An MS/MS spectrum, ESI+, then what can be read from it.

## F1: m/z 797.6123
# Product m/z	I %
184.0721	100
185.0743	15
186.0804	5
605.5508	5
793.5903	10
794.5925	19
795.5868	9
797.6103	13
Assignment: Tentative composition C45H86N2O7P+. Elutes at 10.5 min.

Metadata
Sample origin: Homo sapiens
Mass spectrometer: maXis
Study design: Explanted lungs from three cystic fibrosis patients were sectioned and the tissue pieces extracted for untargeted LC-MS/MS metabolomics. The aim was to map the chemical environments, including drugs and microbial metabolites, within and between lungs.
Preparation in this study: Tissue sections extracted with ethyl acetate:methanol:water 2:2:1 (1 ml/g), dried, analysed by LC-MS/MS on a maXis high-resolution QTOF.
Run details: clinical group: cystic fibrosis; material: lung tissue; extract: ethyl acetate:methanol:water 2:2:1
Study: Cystic Fibrosis Human lung tissue
